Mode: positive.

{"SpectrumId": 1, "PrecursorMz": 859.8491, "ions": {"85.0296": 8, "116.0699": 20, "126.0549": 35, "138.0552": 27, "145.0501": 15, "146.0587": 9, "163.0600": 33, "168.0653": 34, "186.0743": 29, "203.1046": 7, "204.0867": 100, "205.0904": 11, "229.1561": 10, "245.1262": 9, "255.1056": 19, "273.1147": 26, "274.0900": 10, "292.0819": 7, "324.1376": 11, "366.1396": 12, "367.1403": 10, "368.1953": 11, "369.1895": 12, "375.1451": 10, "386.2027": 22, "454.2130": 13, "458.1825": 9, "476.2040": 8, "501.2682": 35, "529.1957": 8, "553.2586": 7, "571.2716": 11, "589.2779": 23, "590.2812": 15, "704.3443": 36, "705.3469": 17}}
Fragments with one fitting formula: 138.0552 C7H8NO2+, 126.0549 C6H8NO2+, 116.0699 C5H10NO2+. No formula scored well. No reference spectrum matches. RT = 1.7 min

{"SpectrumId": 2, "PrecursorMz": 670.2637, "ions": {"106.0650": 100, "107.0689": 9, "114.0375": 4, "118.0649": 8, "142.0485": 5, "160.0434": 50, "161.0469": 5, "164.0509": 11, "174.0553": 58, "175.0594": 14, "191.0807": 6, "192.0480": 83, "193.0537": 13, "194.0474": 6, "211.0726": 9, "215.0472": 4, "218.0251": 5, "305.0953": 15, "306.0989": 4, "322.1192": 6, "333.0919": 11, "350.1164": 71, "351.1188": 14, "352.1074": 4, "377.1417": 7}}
Fragments with one fitting formula: 118.0649 C8H8N+, 106.0650 C7H8N+. No formula scored well. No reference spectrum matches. RT = 1.8 min

{"SpectrumId": 3, "PrecursorMz": 439.3640, "ions": {"83.0854": [8, "C6H11+"], "85.0127": 9, "85.0274": 7, "112.0852": 18, "115.0861": [25, "C5H11N2O+"], "116.0526": 8, "116.0712": [38, "C5H10NO2+"], "117.0693": [7, "C9H9+"], "126.0195": 6, "130.0974": [8, "C5H12N3O+"], "133.0989": 6, "135.1182": 6, "140.0689": [9, "C5H8N4O+•"], "148.0447": 7, "157.1089": [10, "C6H13N4O+"], "158.0923": [51, "C6H12N3O2+"], "171.0761": [6, "C7H11N2O3+"], "174.0741": 6, "174.0951": 7, "175.1188": [33, "C6H15N4O2+"], "175.1457": 7, "176.1200": 12, "201.9865": 6, "207.1990": 6, "228.9777": 7, "265.2504": 7, "284.2870": 7, "317.2492": 9, "336.3278": 9, "343.6996": 6, "376.3324": [6, "C23H42N3O+ loss of CH5NO2"], "380.3165": [15, "C23H42NO3+ loss of CH5N3"], "381.3170": 8, "397.3390": 6, "422.3415": 19, "439.3617": [100, "C24H47N4O3+ (precursor)"]}}
Tentatively the lipid FA 18:1 amide of arginine (C24H46N4O3, [M+H]+). RT = 3.9 min

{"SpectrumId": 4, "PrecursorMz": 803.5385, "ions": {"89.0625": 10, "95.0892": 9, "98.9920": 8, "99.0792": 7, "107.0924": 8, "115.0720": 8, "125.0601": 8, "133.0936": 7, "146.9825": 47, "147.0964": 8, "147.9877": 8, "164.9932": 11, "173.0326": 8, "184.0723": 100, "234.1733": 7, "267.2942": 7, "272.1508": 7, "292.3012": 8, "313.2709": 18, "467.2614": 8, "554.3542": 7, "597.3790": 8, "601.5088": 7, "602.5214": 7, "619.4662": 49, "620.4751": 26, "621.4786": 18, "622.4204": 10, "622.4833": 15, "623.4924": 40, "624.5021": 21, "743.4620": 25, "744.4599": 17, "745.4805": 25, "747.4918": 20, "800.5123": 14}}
Probably PC 38:8, C46H76NO8P, as [M+H]+. The selected precursor is its M+1 isotope peak. RT = 7.1 min

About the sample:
Organism: Mus musculus
Mass spectrometer: impact
Genotype: ApoE knockout
Material: feces
Project: ApoE-Knockout Mice Hypoxia Antibiotics
Keywords: Fecal, Mouse, Hypoxia
